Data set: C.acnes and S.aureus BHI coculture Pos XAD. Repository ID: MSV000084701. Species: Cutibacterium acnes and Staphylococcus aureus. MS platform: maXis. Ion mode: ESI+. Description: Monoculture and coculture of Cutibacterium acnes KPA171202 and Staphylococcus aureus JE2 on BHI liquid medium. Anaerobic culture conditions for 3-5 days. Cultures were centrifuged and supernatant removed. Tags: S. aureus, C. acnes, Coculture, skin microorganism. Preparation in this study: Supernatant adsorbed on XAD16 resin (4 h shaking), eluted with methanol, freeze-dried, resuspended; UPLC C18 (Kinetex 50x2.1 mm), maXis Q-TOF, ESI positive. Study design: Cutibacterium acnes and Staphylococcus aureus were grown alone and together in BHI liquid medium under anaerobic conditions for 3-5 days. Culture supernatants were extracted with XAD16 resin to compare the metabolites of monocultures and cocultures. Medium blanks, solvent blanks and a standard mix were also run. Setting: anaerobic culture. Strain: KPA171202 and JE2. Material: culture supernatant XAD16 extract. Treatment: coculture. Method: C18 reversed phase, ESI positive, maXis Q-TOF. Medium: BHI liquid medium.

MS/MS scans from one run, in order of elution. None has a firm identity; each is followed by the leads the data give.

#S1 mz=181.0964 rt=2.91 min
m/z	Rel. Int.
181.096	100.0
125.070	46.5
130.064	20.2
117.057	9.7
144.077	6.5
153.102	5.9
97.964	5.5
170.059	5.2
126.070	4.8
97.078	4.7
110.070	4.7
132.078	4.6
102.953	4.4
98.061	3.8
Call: Mass differences fit CO to 153.102. Main product ions: 153.102 C8H13N2O+, 125.070 C6H9N2O+. Tentative composition C9H13N2O2+. (p = 0.90)

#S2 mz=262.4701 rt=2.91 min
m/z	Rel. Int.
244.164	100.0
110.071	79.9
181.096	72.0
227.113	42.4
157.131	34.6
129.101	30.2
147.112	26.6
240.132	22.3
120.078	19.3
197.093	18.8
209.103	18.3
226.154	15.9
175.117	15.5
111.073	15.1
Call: No formula scored well. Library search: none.

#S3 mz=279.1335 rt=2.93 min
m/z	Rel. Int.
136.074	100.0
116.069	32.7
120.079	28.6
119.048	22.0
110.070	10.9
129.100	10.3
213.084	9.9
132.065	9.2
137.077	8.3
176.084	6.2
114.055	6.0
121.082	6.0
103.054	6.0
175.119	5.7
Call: Likely tyrosyl-proline, NC(Cc1ccc(O)cc1)C(=O)N1CCCC1C(=O)O or a close isomer (C14H18N2O4, [M+H]+). A better scan would help confirm this. (p = 0.76).
Candidates for C14H18N2O4 [M+H]+, with the chance of each: 45% tyrosyl-proline, NC(Cc1ccc(O)cc1)C(=O)N1CCCC1C(=O)O; 55% something else

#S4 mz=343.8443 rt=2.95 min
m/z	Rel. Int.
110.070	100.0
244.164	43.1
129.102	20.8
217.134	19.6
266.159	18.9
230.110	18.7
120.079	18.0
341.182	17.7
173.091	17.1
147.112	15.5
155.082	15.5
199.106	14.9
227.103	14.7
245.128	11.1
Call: Low-mass fragments fit 110.070 C5H8N3+. Possible markers: 110.070 (histidine immonium). No formula scored well. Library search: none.

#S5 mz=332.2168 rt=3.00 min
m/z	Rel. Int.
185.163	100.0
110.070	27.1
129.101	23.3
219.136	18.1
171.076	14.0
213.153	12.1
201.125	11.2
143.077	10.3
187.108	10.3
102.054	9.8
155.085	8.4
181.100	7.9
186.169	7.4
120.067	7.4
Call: Tentative composition C15H30N3O5+. (p = 0.58).
Candidates for C15H29N3O5 [M+H]+, with the chance of each: 14% Thr-Val-Leu, CC(C)CC(NC(=O)C(NC(=O)C(N)C(C)O)C(C)C)C(=O)O; 6% Thr-Val-Ile, CCC(C)C(NC(=O)C(NC(=O)C(N)C(C)O)C(C)C)C(=O)O; 5% Leu-Val-Thr, CC(C)CC(N)C(=O)NC(C(=O)NC(C(=O)O)C(C)O)C(C)C; 75% something else

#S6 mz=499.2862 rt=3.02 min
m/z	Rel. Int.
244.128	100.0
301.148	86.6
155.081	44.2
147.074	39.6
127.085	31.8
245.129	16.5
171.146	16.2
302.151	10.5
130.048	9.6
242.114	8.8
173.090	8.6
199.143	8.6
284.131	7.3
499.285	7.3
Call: Fragments: 301.148 C12H21N4O5+, 244.128 C10H18N3O4+, 199.143 C10H19N2O2+, 155.081 C7H11N2O2+. C22H39N6O7+; most likely C22H38N6O7 as [M+H]+. No structure assigned. (p = 0.85).
Candidates for C22H38N6O7 [M+H]+, with the chance of each: 17% CC(C)C(N)C(=O)NC(C(=O)NCC(=O)N1CCCC1C(=O)NC(CCC(N)=O)C(=O)O)C(C)C (in silico); 83% something else

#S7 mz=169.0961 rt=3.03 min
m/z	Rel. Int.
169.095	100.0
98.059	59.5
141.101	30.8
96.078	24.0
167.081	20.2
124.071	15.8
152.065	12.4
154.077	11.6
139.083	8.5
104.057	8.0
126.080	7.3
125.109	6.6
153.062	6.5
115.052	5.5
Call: Mass differences fit CO to 141.101. Composition C8H13N2O2+; not identified further. A better scan would help confirm this.

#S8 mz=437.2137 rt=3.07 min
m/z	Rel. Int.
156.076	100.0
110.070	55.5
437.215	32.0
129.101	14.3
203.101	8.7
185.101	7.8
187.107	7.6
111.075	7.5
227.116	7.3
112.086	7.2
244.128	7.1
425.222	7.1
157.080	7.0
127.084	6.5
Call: Tentative composition C19H29N6O6+. A better scan would help confirm this. (p = 0.74)

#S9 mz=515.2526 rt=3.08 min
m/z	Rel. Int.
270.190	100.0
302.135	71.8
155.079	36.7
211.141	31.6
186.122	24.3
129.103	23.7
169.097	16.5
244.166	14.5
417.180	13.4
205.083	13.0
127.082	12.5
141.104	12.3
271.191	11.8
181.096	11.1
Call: Low-mass fragments fit 129.103 C6H13N2O+. No formula scored well. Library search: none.

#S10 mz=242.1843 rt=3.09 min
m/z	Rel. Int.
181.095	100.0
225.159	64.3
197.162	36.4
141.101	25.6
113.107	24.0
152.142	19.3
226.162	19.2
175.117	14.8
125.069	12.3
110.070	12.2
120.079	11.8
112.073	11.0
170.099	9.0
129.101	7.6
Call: Mass differences fit CH3NO to 197.162. Low-mass fragments fit 113.107 C6H13N2+, 110.070 C5H8N3+. No formula scored well. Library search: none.

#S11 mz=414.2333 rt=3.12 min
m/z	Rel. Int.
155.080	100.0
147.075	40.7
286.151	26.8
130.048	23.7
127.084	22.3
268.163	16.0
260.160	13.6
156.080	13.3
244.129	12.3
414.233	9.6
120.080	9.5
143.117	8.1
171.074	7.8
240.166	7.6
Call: Main product ions: 286.151 C11H20N5O4+, 268.163 C13H22N3O3+, 147.075 C5H11N2O3+. [M+H]+ of C18H31N5O6; a weak lead is CC(C)CC(NC(=O)CNC(=O)C1CCCN1)C(=O)NC(CCC(N)=O)C(=O)O or something close to it. Likely class: Polypeptides. (p = 0.50).
Candidates for C18H31N5O6 [M+H]+, with the chance of each: 19% CC(C)CC(NC(=O)CNC(=O)C1CCCN1)C(=O)NC(CCC(N)=O)C(=O)O; 5% CCC(C)C(NC(=O)CNC(=O)C1CCCN1)C(=O)NC(CCC(N)=O)C(=O)O (in silico); 76% something else

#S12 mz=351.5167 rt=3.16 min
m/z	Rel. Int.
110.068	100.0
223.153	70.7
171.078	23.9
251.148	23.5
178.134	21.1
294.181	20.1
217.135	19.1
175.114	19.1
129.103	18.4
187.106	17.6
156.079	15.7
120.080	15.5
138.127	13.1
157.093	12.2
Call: Low-mass fragments fit 138.127 C9H16N+, 120.080 C8H10N+. Possible markers: 120.080 (phenylalanine immonium). No formula scored well. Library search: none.

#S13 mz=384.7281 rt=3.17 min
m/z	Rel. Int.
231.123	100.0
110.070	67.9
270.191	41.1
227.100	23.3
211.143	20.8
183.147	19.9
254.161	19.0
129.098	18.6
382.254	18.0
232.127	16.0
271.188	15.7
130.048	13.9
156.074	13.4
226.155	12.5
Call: No formula scored well. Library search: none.

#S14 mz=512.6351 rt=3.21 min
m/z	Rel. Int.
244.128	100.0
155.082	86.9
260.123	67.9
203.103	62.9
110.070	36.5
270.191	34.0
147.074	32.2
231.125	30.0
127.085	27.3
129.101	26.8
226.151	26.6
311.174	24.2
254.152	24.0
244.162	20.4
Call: Low-mass fragments fit 110.070 C5H8N3+. Possible markers: 110.070 (histidine immonium). No formula scored well. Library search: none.

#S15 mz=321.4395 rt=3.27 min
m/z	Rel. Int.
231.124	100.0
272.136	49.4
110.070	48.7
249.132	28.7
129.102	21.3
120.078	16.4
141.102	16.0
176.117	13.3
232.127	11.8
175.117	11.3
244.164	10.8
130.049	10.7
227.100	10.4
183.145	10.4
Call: Low-mass fragments fit 110.070 C5H8N3+. Possible markers: 110.070 (histidine immonium). No formula scored well. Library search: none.

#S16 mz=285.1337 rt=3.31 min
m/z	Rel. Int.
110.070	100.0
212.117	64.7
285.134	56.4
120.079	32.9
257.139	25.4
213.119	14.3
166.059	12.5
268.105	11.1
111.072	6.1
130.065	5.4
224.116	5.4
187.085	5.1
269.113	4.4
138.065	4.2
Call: Mass differences fit CO to 257.139. Low-mass fragments fit 130.065 C9H8N+. No formula scored well. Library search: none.

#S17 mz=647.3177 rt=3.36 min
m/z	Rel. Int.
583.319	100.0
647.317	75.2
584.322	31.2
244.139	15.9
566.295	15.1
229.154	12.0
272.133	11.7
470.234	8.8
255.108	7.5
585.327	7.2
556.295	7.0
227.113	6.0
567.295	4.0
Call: Tentative composition C26H47N8O9S+. (p = 0.87)

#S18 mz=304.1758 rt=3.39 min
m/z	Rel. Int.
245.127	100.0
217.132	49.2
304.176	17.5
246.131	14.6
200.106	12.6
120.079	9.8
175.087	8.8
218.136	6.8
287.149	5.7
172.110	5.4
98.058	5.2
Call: Assigned ions: 245.127 C14H17N2O2+, 217.132 C13H17N2O+, 200.106 C13H14NO+, 120.079 C8H10N+. Likely N=C(N)NCCCC1NC(=O)C(Cc2ccccc2)NC1=O or a close isomer (C15H21N5O2, [M+H]+). (p = 0.75).
Candidates for C15H21N5O2 [M+H]+, with the chance of each: 75% N=C(N)NCCCC1NC(=O)C(Cc2ccccc2)NC1=O; 25% something else

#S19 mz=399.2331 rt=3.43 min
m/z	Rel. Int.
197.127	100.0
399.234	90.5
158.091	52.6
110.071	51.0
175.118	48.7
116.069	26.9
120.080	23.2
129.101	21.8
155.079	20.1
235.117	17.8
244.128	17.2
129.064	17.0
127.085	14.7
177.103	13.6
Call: [M+H]+ of C17H30N6O5; a weak lead is Pyroglutamylisoleucylarginine, CCC(C)C(NC(=O)C1CCC(=O)N1)C(=O)NC(CCCN=C(N)N)C(=O)O or something close to it. (p = 0.51)

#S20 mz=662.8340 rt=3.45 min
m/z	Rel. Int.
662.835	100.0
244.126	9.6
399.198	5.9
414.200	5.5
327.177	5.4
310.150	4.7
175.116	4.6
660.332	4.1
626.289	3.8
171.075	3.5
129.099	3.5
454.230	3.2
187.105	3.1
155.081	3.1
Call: No formula scored well. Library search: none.

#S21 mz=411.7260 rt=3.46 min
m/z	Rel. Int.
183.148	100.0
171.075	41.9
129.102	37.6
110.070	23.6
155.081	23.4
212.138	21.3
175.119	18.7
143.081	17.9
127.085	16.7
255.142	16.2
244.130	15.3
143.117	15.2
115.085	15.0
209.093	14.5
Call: Low-mass fragments fit 171.075 C7H11N2O3+, 143.081 C6H11N2O2+, 115.085 C5H11N2O+. No formula scored well. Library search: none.

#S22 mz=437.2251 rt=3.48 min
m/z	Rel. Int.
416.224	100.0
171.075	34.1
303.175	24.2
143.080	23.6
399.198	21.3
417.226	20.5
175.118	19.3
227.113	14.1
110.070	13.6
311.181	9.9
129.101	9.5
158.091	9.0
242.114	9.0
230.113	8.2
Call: Low-mass fragments fit 171.075 C7H11N2O3+, 158.091 C6H12N3O2+, 143.080 C6H11N2O2+. No formula scored well. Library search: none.

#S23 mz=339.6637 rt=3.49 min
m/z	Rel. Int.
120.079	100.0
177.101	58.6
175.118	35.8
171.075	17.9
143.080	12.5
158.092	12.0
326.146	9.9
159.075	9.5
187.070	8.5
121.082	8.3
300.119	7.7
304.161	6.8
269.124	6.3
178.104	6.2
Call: No formula scored well. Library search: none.

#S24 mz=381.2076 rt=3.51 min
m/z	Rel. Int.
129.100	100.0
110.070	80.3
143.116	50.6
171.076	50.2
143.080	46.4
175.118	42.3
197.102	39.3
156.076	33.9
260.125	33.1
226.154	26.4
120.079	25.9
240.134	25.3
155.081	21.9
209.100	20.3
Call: Low-mass fragments fit 156.076 C6H10N3O2+, 110.070 C5H8N3+. Possible markers: 110.070 (histidine immonium). No formula scored well. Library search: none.

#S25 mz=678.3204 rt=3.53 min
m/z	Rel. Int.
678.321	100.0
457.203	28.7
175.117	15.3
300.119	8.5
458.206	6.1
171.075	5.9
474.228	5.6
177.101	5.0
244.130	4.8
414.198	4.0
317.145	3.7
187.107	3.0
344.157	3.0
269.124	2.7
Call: Low-mass fragments fit 171.075 C7H11N2O3+. No formula scored well. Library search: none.

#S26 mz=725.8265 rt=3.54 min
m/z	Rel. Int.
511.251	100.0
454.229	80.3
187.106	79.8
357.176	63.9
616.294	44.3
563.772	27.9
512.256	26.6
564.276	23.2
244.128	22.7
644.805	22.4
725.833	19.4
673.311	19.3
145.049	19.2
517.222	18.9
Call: Mass differences fit C6H10O5 to 563.772. No formula scored well. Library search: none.

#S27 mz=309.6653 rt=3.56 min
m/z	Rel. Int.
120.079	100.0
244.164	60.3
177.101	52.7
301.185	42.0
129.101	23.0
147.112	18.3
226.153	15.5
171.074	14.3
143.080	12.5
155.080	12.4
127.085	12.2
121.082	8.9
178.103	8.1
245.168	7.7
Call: No formula scored well. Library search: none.

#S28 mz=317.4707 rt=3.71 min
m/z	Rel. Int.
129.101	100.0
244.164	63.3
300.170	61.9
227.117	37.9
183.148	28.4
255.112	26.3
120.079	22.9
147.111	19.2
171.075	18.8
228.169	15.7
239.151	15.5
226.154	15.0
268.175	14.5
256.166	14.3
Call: No formula scored well. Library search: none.

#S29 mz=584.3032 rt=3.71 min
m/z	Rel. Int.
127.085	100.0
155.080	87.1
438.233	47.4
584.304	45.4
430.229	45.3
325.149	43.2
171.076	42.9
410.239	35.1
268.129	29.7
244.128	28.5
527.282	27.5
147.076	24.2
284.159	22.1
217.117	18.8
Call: Assigned ions: 438.233 C20H32N5O6+, 430.229 C18H32N5O7+, 155.080 C7H11N2O2+. C25H42N7O9+; most likely C25H41N7O9 as [M+H]+. No structure assigned. (p = 0.80)
